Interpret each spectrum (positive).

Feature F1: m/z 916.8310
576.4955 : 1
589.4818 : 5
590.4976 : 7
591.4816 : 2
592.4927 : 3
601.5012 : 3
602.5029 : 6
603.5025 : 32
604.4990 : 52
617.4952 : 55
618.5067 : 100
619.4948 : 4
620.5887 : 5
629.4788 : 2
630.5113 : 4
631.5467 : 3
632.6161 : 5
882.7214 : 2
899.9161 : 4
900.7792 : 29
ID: Tentative composition C58H110NO6+. RT 28.3 min.

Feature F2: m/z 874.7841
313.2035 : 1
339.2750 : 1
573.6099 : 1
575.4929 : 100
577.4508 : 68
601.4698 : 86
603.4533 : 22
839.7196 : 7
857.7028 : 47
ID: Tentative composition C55H104NO6+. This scan alone may not settle the call. RT 28.5 min.

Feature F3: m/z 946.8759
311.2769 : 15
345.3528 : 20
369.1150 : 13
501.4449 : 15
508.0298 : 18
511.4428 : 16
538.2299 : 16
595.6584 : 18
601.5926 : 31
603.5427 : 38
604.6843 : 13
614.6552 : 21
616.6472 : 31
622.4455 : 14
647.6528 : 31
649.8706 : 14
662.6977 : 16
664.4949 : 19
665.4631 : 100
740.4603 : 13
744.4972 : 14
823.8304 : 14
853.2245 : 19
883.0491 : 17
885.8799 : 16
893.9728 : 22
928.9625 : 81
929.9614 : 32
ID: Tentative composition C60H116NO6+. RT 28.1 min.

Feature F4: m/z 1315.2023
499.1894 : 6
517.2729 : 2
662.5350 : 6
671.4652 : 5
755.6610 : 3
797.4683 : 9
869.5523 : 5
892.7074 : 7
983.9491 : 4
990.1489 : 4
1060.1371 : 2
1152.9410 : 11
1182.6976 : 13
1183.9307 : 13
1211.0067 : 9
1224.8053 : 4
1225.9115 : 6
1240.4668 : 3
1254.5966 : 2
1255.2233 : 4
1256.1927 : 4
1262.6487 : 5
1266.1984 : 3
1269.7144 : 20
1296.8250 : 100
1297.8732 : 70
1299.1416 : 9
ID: Composition C90H156NO4+; not identified further. This ion alone may not settle the call. Some main peaks are unassigned, so the spectrum may be mixed. RT 28.3 min.

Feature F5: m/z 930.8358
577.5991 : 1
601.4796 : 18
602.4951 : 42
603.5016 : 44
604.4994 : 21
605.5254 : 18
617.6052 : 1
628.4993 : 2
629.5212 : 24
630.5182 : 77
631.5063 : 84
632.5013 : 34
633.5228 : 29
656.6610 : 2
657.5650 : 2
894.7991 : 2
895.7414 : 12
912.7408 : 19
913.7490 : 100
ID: Tentative composition C59H110NO6+. The selected precursor is its M+2 isotope peak. RT 28.1 min.

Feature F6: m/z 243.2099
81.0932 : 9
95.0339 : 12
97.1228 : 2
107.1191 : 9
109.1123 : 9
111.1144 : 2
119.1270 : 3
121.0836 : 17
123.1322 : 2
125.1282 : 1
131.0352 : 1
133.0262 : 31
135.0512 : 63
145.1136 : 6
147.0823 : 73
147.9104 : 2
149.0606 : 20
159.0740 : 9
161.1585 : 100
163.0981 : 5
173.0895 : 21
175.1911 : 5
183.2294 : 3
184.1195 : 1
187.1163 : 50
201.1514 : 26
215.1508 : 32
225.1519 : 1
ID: Composition C18H27+; not identified further. This scan alone may not settle the call. Some main peaks are unassigned, so the spectrum may be mixed. RT 28.4 min.

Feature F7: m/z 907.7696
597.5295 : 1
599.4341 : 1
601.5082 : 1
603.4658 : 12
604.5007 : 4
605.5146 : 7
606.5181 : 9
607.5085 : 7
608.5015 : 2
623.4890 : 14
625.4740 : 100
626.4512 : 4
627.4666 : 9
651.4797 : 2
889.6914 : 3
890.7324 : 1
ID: Composition C57H104NaO6+; not identified further. This scan alone may not settle the call. Some main peaks are unassigned, so the spectrum may be mixed. RT 28.2 min.

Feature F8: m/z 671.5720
95.0854 : 2
109.1014 : 2
121.1010 : 1
135.1170 : 2
147.1170 : 4 [C11H15+]
149.1327 : 2
161.1327 : 5 [C12H17+]
175.1484 : 3
189.1640 : 2
215.1797 : 1
243.2109 : 2
257.2268 : 1
303.2296 : 92 [C18H32NaO2+]
369.3522 : 15 [C27H45+]
671.5750 : 100 [C45H76NaO2+ (precursor)]
ID: A weak lead: CE 18:2, C45H76O2, [M+Na]+. Confidence 0.58. RT 28.4 min.

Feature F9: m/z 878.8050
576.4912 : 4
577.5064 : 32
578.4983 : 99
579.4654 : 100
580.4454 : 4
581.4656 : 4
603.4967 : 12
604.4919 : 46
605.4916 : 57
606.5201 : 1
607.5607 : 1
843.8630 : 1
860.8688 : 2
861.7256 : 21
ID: Tentative composition C55H106NO6+. The selected precursor is its M+2 isotope peak. RT 28.2 min.

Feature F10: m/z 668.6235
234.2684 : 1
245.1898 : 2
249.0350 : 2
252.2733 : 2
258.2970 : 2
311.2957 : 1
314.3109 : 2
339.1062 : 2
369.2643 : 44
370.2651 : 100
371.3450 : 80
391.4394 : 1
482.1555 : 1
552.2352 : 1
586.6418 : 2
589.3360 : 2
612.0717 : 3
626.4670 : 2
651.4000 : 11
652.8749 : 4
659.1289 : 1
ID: Tentative composition C45H80NO2+. The selected precursor is its M+2 isotope peak. RT 28.5 min.

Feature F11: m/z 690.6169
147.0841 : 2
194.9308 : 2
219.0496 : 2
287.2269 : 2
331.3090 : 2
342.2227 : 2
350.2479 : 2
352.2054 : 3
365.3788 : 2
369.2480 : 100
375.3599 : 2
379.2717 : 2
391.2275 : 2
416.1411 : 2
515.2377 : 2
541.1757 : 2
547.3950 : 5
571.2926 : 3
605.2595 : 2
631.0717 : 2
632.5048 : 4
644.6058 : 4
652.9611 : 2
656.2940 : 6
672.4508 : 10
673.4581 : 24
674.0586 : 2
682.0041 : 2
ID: Tentative composition C47H80NO2+. This scan alone may not settle the call. RT 28.1 min.

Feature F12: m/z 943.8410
334.1485 : 7
489.4869 : 9
593.5577 : 7
596.5745 : 6
599.5018 : 6 [C39H67O4+]
600.5314 : 10
601.7797 : 9
602.5084 : 8
622.3749 : 8
643.6767 : 13 [C45H87O+]
644.4672 : 9
646.5593 : 7
654.5439 : 14
655.6663 : 7
656.6232 : 10 [C43H80N2O2+•]
661.6225 : 17 [C42H81N2O3+]
664.5486 : 10 [C40H74NO6+]
670.4558 : 10
699.7195 : 7
751.6248 : 8
757.1908 : 8
768.5504 : 7
855.9772 : 6
896.6145 : 7
909.1118 : 6
924.8898 : 7
925.8557 : 100
926.8190 : 84 [C59H108NO6+]
ID: Tentative composition C59H111N2O6+. This ion alone may not settle the call. Confidence 0.83. RT 28.1 min.

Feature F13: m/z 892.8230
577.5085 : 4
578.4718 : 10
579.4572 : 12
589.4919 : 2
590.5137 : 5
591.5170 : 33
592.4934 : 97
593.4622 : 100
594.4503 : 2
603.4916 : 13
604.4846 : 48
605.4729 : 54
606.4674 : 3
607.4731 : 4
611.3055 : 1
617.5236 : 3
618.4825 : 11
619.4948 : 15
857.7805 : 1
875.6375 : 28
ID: Tentative composition C56H108NO6+. The selected precursor is its M+2 isotope peak. RT 28.4 min.

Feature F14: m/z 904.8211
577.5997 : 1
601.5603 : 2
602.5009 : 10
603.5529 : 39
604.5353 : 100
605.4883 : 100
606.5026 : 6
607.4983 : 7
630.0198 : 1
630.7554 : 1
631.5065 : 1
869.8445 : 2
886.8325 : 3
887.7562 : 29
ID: Tentative composition C57H108NO6+. The selected precursor is its M+2 isotope peak. RT 28.1 min.

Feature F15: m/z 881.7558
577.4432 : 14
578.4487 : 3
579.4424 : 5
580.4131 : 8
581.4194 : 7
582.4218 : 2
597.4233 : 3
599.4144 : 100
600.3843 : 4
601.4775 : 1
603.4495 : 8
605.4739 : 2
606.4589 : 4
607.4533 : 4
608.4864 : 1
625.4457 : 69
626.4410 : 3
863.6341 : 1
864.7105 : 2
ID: Tentative composition C55H102NaO6+. This scan alone may not settle the call. Some main peaks are unassigned, so the spectrum may be mixed. RT 28.1 min.

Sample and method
Organism or sample type: Homo sapiens
Acquired on: LTQ Velos ETD
Clinical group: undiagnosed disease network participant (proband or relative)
Material: blood plasma
Method: LC-MS/MS lipidomics positive mode
Project: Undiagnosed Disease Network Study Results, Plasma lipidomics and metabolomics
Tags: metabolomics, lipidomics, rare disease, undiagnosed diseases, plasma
